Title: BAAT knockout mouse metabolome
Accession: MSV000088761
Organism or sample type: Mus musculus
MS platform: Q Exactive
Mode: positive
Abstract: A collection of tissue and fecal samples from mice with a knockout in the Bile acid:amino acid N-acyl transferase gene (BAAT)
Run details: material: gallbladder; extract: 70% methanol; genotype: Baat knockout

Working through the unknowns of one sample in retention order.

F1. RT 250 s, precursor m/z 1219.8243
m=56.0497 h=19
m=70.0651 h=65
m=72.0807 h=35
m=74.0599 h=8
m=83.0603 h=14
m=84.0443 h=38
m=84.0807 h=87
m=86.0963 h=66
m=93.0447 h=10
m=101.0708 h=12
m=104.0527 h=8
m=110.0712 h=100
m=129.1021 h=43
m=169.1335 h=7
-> Small ions: 169.1335 C9H17N2O+, 129.1021 C6H13N2O+, 110.0712 C5H8N3+, 101.0708 C4H9N2O+, 93.0447 C5H5N2+, 86.0963 C5H12N+, 84.0807 C5H10N+, 84.0443 C4H6NO+, 83.0603 C4H7N2+, 74.0599 C3H8NO+, 72.0807 C4H10N+, 70.0651 C4H8N+, 56.0497 C3H6N+. Often a marker: 110.0712 (histidine immonium), 86.0963 (leucine or isoleucine immonium), 84.0807 (lysine or pipecolate immonium); isomers are possible.

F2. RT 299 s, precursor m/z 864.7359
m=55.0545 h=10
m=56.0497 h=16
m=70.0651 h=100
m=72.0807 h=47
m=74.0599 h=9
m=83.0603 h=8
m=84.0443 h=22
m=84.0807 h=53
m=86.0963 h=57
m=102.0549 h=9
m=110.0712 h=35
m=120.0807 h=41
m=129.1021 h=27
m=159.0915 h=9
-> Small ions: 159.0915 C10H11N2+, 129.1021 C6H13N2O+, 120.0807 C8H10N+, 110.0712 C5H8N3+, 102.0549 C4H8NO2+, 86.0963 C5H12N+, 84.0807 C5H10N+, 84.0443 C4H6NO+, 83.0603 C4H7N2+, 74.0599 C3H8NO+, 72.0807 C4H10N+, 70.0651 C4H8N+, 56.0497 C3H6N+, 55.0545 C4H7+. Often a marker: 120.0807 (phenylalanine immonium), 110.0712 (histidine immonium), 86.0963 (leucine or isoleucine immonium); isomers are possible.

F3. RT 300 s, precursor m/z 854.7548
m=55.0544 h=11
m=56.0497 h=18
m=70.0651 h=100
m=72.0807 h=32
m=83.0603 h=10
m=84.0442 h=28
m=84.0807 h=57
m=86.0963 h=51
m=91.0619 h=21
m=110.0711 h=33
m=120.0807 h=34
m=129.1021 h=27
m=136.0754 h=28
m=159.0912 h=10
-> Small ions: 159.0912 C10H11N2+, 136.0754 C8H10NO+, 129.1021 C6H13N2O+, 120.0807 C8H10N+, 110.0711 C5H8N3+, 86.0963 C5H12N+, 84.0807 C5H10N+, 84.0442 C4H6NO+, 83.0603 C4H7N2+, 72.0807 C4H10N+, 70.0651 C4H8N+, 56.0497 C3H6N+, 55.0544 C4H7+. Often a marker: 136.0754 (tyrosine immonium), 120.0807 (phenylalanine immonium), 110.0711 (histidine immonium); isomers are possible.

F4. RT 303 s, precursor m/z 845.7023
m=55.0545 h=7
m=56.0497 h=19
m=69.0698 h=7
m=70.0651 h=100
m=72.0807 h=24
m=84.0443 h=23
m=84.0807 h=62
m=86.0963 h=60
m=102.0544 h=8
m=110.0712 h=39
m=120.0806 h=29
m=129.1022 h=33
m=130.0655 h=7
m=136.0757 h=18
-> Small ions: 136.0757 C8H10NO+, 130.0655 C9H8N+, 129.1022 C6H13N2O+, 120.0806 C8H10N+, 110.0712 C5H8N3+, 102.0544 C4H8NO2+, 86.0963 C5H12N+, 84.0807 C5H10N+, 84.0443 C4H6NO+, 72.0807 C4H10N+, 70.0651 C4H8N+, 69.0698 C5H9+, 56.0497 C3H6N+, 55.0545 C4H7+. Often a marker: 136.0757 (tyrosine immonium), 120.0806 (phenylalanine immonium), 110.0712 (histidine immonium); isomers are possible.

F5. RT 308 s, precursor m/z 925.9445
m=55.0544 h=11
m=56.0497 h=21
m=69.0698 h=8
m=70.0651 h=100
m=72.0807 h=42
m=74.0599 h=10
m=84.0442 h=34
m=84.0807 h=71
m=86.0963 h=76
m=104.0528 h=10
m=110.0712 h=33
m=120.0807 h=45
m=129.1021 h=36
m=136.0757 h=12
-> Small ions: 136.0757 C8H10NO+, 129.1021 C6H13N2O+, 120.0807 C8H10N+, 110.0712 C5H8N3+, 86.0963 C5H12N+, 84.0807 C5H10N+, 84.0442 C4H6NO+, 74.0599 C3H8NO+, 72.0807 C4H10N+, 70.0651 C4H8N+, 69.0698 C5H9+, 56.0497 C3H6N+, 55.0544 C4H7+. Often a marker: 120.0807 (phenylalanine immonium), 110.0712 (histidine immonium), 86.0963 (leucine or isoleucine immonium); isomers are possible.

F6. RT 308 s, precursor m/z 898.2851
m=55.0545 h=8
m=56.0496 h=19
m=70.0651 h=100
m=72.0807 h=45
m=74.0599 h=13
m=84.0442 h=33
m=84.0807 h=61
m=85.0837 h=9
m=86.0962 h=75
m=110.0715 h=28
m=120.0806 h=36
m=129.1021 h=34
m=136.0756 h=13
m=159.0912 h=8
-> Small ions: 159.0912 C10H11N2+, 136.0756 C8H10NO+, 129.1021 C6H13N2O+, 120.0806 C8H10N+, 110.0715 C5H8N3+, 86.0962 C5H12N+, 84.0807 C5H10N+, 84.0442 C4H6NO+, 74.0599 C3H8NO+, 72.0807 C4H10N+, 70.0651 C4H8N+, 56.0496 C3H6N+, 55.0545 C4H7+. Often a marker: 120.0806 (phenylalanine immonium), 110.0715 (histidine immonium), 86.0962 (leucine or isoleucine immonium); isomers are possible.

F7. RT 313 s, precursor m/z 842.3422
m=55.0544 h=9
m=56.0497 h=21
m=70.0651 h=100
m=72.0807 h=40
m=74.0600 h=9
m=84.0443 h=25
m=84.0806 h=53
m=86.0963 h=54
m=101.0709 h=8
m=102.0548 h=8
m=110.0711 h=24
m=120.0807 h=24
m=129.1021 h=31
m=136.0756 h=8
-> Small ions: 136.0756 C8H10NO+, 129.1021 C6H13N2O+, 120.0807 C8H10N+, 110.0711 C5H8N3+, 102.0548 C4H8NO2+, 101.0709 C4H9N2O+, 86.0963 C5H12N+, 84.0806 C5H10N+, 84.0443 C4H6NO+, 74.0600 C3H8NO+, 72.0807 C4H10N+, 70.0651 C4H8N+, 56.0497 C3H6N+, 55.0544 C4H7+. Often a marker: 120.0807 (phenylalanine immonium), 110.0711 (histidine immonium), 86.0963 (leucine or isoleucine immonium); isomers are possible.

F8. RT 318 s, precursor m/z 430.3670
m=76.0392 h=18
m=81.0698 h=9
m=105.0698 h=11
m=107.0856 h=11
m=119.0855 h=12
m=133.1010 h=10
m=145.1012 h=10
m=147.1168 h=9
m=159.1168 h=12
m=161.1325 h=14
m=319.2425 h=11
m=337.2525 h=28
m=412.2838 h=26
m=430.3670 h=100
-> Small ions: 161.1325 C12H17+, 159.1168 C12H15+, 147.1168 C11H15+, 145.1012 C11H13+, 133.1010 C10H13+, 119.0855 C9H11+, 107.0856 C8H11+, 105.0698 C8H9+, 81.0698 C6H9+, 76.0392 C2H6NO2+.

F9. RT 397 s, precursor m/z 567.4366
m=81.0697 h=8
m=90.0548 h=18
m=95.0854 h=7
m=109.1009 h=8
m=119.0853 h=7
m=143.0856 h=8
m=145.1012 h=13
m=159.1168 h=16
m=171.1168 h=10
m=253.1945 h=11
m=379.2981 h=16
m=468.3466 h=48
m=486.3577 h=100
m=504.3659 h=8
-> Best ion formula, uncertain: C32H59N2O6+. Confidence 0.67.
Annotated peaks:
504.3659 C30H50NO5+
486.3577 C30H48NO4+
468.3466 C30H46NO3+
253.1945 C19H25+
171.1168 C13H15+
159.1168 C12H15+
145.1012 C11H13+
143.0856 C11H11+
119.0853 C9H11+
109.1009 C8H13+
95.0854 C7H11+
90.0548 C3H8NO2+
81.0697 C6H9+
